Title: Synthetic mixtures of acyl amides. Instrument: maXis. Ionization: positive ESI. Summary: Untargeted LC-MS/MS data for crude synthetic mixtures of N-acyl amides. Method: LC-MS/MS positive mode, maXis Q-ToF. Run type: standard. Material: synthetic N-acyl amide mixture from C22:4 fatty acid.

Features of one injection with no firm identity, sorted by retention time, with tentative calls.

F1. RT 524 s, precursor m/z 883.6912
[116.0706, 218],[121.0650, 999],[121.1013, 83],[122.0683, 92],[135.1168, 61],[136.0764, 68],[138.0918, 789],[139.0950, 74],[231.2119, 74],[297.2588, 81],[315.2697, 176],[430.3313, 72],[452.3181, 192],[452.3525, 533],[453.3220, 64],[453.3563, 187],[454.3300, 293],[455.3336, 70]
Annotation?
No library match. Formula: undetermined. Low-mass fragments fit 138.0918 C8H12NO+, 136.0764 C8H10NO+, 135.1168 C10H15+, 121.1013 C9H13+, 121.0650 C8H9O+, 116.0706 C5H10NO2+.

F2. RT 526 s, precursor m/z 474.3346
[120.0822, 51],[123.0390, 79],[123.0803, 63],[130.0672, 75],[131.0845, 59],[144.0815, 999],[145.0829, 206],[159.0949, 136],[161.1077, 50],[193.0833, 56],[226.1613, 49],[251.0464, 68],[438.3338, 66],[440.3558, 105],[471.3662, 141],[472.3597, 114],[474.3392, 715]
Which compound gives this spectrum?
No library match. Formula: undetermined. Low-mass fragments fit 161.1077 C10H13N2+, 144.0815 C10H10N+.

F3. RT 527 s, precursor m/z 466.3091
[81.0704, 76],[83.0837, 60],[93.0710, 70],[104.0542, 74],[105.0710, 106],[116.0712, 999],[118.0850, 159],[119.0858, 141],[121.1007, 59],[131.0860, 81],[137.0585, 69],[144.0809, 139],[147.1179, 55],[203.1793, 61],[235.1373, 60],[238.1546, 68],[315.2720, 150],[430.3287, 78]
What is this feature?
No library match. Formula: undetermined. Low-mass fragments fit 147.1179 C11H15+, 144.0809 C10H10N+, 131.0860 C10H11+, 121.1007 C9H13+, 119.0858 C9H11+, 116.0712 C5H10NO2+, 81.0704 C6H9+.

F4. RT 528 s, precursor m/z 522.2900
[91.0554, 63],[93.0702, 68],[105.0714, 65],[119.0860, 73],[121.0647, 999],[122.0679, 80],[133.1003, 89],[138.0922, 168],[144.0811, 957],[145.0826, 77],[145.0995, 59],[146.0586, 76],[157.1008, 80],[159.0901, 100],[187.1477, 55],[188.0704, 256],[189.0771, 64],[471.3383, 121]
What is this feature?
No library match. Formula: undetermined. Low-mass fragments fit 157.1008 C12H13+, 144.0811 C10H10N+, 138.0922 C8H12NO+, 119.0860 C9H11+, 93.0702 C7H9+.

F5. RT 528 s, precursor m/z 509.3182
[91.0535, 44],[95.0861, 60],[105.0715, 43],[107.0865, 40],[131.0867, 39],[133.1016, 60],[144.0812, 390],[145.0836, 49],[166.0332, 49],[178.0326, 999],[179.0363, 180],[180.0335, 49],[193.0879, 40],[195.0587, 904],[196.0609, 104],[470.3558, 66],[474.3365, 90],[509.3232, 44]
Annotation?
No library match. Formula: undetermined. Low-mass fragments fit 144.0812 C10H10N+, 133.1016 C10H13+, 95.0861 C7H11+.

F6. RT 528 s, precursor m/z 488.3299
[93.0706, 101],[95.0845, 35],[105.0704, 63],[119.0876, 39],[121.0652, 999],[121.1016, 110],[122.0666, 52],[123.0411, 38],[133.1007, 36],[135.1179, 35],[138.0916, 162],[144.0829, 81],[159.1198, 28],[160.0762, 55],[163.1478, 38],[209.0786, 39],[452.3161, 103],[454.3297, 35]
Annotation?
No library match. Formula: undetermined. Low-mass fragments fit 138.0916 C8H12NO+, 121.1016 C9H13+, 121.0652 C8H9O+, 105.0704 C8H9+, 93.0706 C7H9+.

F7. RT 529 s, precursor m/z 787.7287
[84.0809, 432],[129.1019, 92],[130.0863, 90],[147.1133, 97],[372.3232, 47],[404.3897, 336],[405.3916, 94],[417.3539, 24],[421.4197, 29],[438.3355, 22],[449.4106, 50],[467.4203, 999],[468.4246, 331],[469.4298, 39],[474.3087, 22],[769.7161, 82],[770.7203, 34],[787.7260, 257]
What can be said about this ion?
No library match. Formula: undetermined. Low-mass fragments fit 147.1133 C6H15N2O2+, 84.0809 C5H10N+.

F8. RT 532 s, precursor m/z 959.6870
[120.0811, 421] <C8H10N+>,[121.0843, 38],[133.1011, 21],[149.0607, 20],[166.0868, 999] <C9H12NO2+>,[167.0903, 100],[203.1804, 33],[217.1963, 44] <C16H25+>,[231.2113, 35],[297.2584, 48] <C22H33+>,[315.2691, 147] <C22H35O+>,[316.2736, 37],[434.3419, 30],[480.3474, 105] <C31H46NO3+>,[481.3517, 38]
What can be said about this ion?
Probably FA 22:4 amide of phenylalanine, C31H45NO3, as [2M+H]+. This ion alone may not settle the call.

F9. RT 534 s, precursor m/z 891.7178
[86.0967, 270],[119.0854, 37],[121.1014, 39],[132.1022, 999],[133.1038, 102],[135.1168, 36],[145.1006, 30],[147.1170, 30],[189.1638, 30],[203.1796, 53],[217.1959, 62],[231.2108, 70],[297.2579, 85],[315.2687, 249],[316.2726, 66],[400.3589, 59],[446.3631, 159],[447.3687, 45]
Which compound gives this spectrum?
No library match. Formula: undetermined. Low-mass fragments fit 132.1022 C6H14NO2+, 86.0967 C5H12N+.

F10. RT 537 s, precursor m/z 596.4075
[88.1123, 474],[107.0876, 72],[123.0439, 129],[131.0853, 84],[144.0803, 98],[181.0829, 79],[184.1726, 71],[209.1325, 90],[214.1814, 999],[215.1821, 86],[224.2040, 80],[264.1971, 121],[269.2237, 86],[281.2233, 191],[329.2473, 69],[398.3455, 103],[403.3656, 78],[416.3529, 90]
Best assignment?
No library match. Formula: undetermined. Low-mass fragments fit 131.0853 C10H11+, 88.1123 C5H14N+.

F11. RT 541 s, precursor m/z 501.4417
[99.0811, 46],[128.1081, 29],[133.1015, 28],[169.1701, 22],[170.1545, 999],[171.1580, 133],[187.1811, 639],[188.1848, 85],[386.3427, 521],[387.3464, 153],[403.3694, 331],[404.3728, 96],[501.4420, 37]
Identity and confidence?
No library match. Tentative formulas, best first: C32H57N2O2+, score 0.56. If right, neutral C32H56N2O2, [M+H]+. Assuming C32H57N2O2+: fragment formulas: 403.3694 C26H47N2O+, 386.3427 C26H44NO+, 187.1811 C10H23N2O+, 170.1545 C10H20NO+, 99.0811 C6H11O+.

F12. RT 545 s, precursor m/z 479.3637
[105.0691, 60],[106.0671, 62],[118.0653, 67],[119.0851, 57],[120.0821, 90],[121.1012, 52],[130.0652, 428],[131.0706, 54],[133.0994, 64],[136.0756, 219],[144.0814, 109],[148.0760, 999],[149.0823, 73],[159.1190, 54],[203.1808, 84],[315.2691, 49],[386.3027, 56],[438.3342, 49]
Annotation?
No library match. Formula: undetermined. Low-mass fragments fit 144.0814 C10H10N+, 130.0652 C9H8N+, 121.1012 C9H13+, 119.0851 C9H11+, 118.0653 C8H8N+.

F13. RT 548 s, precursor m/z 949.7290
[144.0812, 999] <C10H10N+>,[145.0845, 107],[159.0921, 31],[161.1079, 230] <C10H13N2+>,[162.1108, 25],[315.2693, 42] <C22H35O+>,[458.3424, 41] <C32H44NO+>,[475.3691, 376] <C32H47N2O+>,[476.3724, 132]
Identity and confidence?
Best ion formula, uncertain: C64H93N4O2+.

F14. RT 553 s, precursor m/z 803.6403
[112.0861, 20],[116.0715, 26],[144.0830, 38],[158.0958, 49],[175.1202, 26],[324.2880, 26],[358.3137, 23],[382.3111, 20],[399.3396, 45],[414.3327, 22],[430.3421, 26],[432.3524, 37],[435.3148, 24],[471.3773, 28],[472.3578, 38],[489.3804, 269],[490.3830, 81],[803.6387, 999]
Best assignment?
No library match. Formula: undetermined. Low-mass fragments fit 116.0715 C5H10NO2+.

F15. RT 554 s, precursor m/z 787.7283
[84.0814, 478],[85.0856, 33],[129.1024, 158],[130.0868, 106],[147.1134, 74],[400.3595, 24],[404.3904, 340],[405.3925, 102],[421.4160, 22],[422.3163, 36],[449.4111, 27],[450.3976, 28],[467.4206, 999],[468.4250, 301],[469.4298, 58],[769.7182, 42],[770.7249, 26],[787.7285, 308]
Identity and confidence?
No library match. Formula: undetermined. Low-mass fragments fit 147.1134 C6H15N2O2+, 130.0868 C6H12NO2+, 129.1024 C6H13N2O+, 84.0814 C5H10N+.

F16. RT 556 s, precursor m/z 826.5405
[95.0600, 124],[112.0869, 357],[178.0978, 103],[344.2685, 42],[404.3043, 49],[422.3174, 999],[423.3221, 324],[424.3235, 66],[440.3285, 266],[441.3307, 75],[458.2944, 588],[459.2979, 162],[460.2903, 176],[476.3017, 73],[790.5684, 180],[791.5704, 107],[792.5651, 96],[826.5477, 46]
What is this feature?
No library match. Formula: undetermined. Low-mass fragments fit 112.0869 C5H10N3+, 95.0600 C5H7N2+.

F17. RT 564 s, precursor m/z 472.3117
[81.0705, 315] <C6H9+>,[88.1124, 837],[91.0543, 314] <C7H7+>,[93.0704, 437] <C7H9+>,[95.0866, 292] <C7H11+>,[105.0695, 649] <C8H9+>,[119.0864, 607] <C9H11+>,[121.1006, 406] <C9H13+>,[131.0856, 481] <C10H11+>,[133.1017, 511] <C10H13+>,[135.1178, 325] <C10H15+>,[144.0812, 999],[145.1018, 531] <C11H13+>,[147.1170, 447] <C11H15+>,[156.1397, 453],[159.1172, 298] <C12H15+>,[170.1543, 406] <C10H20NO+>,[184.1704, 378] <C11H22NO+>
Identity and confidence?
Best ion formula, uncertain: C21H46NO10+. This spectrum alone may not be enough to confirm it.

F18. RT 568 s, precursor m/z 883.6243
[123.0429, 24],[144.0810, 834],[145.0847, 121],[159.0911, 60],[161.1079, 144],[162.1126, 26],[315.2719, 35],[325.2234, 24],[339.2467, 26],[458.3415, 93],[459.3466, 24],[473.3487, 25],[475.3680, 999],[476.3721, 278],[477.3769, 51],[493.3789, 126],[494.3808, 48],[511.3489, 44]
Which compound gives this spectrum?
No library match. Formula: undetermined. Low-mass fragments fit 161.1079 C10H13N2+, 144.0810 C10H10N+.

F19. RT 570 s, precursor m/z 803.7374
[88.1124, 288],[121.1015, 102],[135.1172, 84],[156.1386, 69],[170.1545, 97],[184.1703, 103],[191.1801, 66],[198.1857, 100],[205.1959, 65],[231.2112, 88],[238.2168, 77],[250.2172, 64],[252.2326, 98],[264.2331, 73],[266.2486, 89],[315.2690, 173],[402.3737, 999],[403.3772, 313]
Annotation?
The ion at 402.3737 would be the monomer if this is a proton-bound dimer. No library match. Formula: undetermined. Low-mass fragments fit 170.1545 C10H20NO+, 156.1386 C9H18NO+, 135.1172 C10H15+, 121.1015 C9H13+, 88.1124 C5H14N+.

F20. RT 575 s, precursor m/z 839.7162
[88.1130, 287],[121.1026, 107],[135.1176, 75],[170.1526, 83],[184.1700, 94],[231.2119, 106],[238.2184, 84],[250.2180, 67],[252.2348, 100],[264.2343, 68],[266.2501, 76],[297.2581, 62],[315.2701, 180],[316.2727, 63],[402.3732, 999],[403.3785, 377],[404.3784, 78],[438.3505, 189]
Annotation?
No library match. Formula: undetermined. Low-mass fragments fit 135.1176 C10H15+, 88.1130 C5H14N+.

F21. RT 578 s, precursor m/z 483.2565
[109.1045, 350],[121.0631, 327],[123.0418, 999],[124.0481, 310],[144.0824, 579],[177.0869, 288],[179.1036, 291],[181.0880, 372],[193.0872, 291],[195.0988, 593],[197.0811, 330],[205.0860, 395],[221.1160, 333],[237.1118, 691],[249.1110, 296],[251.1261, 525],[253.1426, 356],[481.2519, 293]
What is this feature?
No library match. Formula: undetermined.

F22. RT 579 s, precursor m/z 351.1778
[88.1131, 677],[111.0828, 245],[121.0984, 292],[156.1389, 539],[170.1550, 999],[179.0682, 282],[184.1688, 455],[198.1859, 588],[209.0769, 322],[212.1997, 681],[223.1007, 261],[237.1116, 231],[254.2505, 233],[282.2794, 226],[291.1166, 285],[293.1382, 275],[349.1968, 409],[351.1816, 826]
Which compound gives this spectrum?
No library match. Formula: undetermined. Low-mass fragments fit 156.1389 C9H18NO+.

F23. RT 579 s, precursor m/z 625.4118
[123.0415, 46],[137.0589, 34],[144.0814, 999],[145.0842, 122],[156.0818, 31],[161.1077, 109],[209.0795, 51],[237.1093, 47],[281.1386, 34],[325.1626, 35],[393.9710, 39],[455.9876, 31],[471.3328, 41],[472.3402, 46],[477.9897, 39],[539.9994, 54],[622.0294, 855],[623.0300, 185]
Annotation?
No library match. Formula: undetermined. Low-mass fragments fit 161.1077 C10H13N2+, 144.0814 C10H10N+.

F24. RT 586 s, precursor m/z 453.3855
[121.0645, 184] <C8H9O+>,[123.0410, 73],[144.0810, 999] <C10H10N+>,[145.0853, 136],[164.0811, 59],[181.0843, 138],[193.0830, 79],[209.0790, 236],[223.0956, 64],[237.1099, 68],[251.1272, 58],[267.1214, 97],[281.1363, 65],[295.1567, 65],[339.1411, 62],[451.2263, 107],[451.2675, 61],[453.3898, 73] <C30H49N2O+ (precursor)>
Best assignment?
C30H49N2O+; most likely C30H48N2O as [M+H]+. No structure assigned.

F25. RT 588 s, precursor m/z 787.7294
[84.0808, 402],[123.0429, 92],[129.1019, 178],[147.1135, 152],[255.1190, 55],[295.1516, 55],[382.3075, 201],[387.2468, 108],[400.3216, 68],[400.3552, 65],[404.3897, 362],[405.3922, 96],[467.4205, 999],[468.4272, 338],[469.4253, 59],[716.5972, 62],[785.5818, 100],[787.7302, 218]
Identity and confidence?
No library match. Formula: undetermined. Low-mass fragments fit 147.1135 C6H15N2O2+, 84.0808 C5H10N+.
